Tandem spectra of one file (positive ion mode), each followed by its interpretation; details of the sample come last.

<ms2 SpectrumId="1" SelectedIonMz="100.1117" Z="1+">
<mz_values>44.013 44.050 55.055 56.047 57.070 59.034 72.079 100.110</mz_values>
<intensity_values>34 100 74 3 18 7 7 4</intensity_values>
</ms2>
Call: Ion C6H14N+, likely [M+H]+ of C6H13N; structure open. Estimated probability 0.87. Observed at 654 s.
Annotated peaks: 57.070 C4H9+ loss of C2H5N; 55.055 C4H7+ loss of C2H7N; 44.050 C2H6N+ loss of C4H8

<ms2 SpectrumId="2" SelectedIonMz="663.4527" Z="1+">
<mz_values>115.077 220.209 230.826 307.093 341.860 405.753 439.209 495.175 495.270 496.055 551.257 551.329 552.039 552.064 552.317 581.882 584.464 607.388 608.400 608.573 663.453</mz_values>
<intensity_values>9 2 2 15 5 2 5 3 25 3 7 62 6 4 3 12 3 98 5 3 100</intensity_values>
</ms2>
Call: Best ion formula, uncertain: C42H64O4P+. This spectrum alone may not be enough to confirm it. Estimated probability 0.59. Observed at 599 s.
Annotated peaks: 663.453 C42H64O4P+ (precursor); 607.388 C38H56O4P+ loss of C4H8; 551.329 C34H48O4P+; 495.270 C30H40O4P+
Structure candidates for C42H63O4P [M+H]+, most likely first: Tris(2,4-di-tert-butylphenyl)phosphate, CC(C)(C)c1ccc(OP(=O)(Oc2ccc(C(C)(C)C)cc2C(C)(C)C)Oc2ccc(C(C)(C)C)cc2C(C)(C)C)c(C(C)(C)C)c1, p=0.48; other, p=0.52

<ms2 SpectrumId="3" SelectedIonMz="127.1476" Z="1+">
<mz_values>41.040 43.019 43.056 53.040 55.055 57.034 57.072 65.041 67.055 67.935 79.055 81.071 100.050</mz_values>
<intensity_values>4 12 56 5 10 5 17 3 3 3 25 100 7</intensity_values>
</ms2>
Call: Best ion formula, uncertain: C9H19+. This spectrum alone may not be enough to confirm it. Some main peaks are unassigned, so the spectrum may be mixed. Observed at 638 s.

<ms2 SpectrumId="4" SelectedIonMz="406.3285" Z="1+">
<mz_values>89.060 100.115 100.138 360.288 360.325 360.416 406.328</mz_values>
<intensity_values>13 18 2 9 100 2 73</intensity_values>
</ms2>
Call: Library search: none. Formula candidates: C25H44NO3+, score 0.64. If right, neutral C25H43NO3, [M+H]+. If C25H44NO3+: fragments: 360.325 C24H42NO+, 360.288 C23H38NO2+. Losses from the precursor: CH2O2 to 360.325. Observed at 628 s.

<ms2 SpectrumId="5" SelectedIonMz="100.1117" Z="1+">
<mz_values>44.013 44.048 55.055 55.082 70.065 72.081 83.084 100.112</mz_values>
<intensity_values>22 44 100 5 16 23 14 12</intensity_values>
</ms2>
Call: Ion C6H14N+, likely [M+H]+ of C6H13N; structure open. Estimated probability 0.88. Observed at 619 s.
Annotated peaks: 100.112 C6H14N+ (precursor); 72.081 C4H10N+ loss of C2H4; 70.065 C4H8N+ loss of C2H6; 55.055 C4H7+ loss of C2H7N

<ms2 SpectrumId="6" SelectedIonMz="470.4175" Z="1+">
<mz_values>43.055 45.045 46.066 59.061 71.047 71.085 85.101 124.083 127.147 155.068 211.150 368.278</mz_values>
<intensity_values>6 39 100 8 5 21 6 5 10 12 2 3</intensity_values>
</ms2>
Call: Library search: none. No formula scored well. Fragments with one fitting formula: 85.101 C6H13+, 71.085 C5H11+, 59.061 C2H7N2+, 46.066 C2H8N+, 43.055 C3H7+. Observed at 621 s.

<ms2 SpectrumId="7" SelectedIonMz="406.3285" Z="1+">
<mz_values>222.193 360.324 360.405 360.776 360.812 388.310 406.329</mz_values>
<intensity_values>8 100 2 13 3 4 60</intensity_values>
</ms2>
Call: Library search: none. Formula candidates: C25H44NO3+, score 0.61. If right, neutral C25H43NO3, [M+H]+. Losses from the precursor: CH2O2 to 360.324. Observed at 578 s.

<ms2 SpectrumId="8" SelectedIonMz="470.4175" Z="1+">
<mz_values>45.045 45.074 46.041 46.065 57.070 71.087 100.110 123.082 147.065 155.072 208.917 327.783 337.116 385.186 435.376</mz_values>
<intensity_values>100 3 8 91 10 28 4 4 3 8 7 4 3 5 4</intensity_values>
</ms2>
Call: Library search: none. No formula scored well. Fragments with one fitting formula: 57.070 C4H9+, 46.065 C2H8N+. Observed at 692 s.

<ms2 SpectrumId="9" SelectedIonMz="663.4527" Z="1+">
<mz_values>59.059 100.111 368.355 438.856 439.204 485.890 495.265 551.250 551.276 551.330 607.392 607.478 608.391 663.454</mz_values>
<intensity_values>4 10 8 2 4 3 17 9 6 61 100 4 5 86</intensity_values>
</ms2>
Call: [M+H]+ of C42H63O4P, probably Tris(2,4-di-tert-butylphenyl)phosphate, CC(C)(C)c1ccc(OP(=O)(Oc2ccc(C(C)(C)C)cc2C(C)(C)C)Oc2ccc(C(C)(C)C)cc2C(C)(C)C)c(C(C)(C)C)c1. Estimated probability 0.75. Observed at 640 s.
Annotated peaks: 663.454 C42H64O4P+ (precursor); 607.392 C38H56O4P+ loss of C4H8; 551.330 C34H48O4P+; 495.265 C30H40O4P+
Structure candidates for C42H63O4P [M+H]+, most likely first: Tris(2,4-di-tert-butylphenyl)phosphate, CC(C)(C)c1ccc(OP(=O)(Oc2ccc(C(C)(C)C)cc2C(C)(C)C)Oc2ccc(C(C)(C)C)cc2C(C)(C)C)c(C(C)(C)C)c1, p=0.75; other, p=0.25

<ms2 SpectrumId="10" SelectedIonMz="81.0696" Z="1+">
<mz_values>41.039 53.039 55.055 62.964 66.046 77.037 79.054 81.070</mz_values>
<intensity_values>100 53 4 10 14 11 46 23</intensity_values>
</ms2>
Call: Best ion formula, uncertain: C6H9+. May be an in-source fragment. Estimated probability 0.73. Observed at 613 s.
Annotated peaks: 81.070 C6H9+ (precursor); 53.039 C4H5+ loss of C2H4; 41.039 C3H5+ loss of C3H4

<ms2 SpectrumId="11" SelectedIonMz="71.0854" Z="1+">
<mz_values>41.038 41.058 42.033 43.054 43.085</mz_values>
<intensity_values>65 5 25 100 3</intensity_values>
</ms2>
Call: The ion is C5H11+. Estimated probability 0.99. Observed at 588 s.
Annotated peaks: 43.054 C3H7+ loss of C2H4; 41.038 C3H5+ loss of C2H6

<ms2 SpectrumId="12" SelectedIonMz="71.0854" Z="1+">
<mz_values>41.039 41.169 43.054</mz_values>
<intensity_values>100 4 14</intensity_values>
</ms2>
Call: The ion is C5H11+. Estimated probability 1.00. Observed at 635 s.
Annotated peaks: 43.054 C3H7+ loss of C2H4; 41.039 C3H5+ loss of C2H6

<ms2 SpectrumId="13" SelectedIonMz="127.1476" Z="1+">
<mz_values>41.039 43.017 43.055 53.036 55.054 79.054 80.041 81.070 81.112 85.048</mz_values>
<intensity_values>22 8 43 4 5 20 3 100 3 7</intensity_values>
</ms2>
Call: The ion is C9H19+. Some main peaks are unassigned, so the spectrum may be mixed. Observed at 603 s.

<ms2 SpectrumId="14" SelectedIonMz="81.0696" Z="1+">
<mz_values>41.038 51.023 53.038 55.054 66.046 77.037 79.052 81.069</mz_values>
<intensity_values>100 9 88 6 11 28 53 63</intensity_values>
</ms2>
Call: Best ion formula, uncertain: C6H9+. May be an in-source fragment. Estimated probability 0.73. Observed at 647 s.
Annotated peaks: 55.054 C4H7+ loss of C2H2; 53.038 C4H5+ loss of C2H4; 51.023 C4H3+ loss of C2H6; 41.038 C3H5+ loss of C3H4

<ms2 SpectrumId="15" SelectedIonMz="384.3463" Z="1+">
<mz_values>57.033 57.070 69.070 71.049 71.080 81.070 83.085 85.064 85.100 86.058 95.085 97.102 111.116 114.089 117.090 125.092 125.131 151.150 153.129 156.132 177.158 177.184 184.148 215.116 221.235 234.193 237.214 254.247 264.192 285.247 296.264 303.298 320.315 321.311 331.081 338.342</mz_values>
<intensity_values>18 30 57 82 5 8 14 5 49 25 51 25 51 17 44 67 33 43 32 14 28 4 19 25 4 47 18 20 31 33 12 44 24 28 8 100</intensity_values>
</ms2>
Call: The ion is C23H46NO3+. Observed at 657 s.

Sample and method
Organism: Homo sapiens
MS platform: 6545 Q-TOF LC/MS
Sample: a blank or control run
Data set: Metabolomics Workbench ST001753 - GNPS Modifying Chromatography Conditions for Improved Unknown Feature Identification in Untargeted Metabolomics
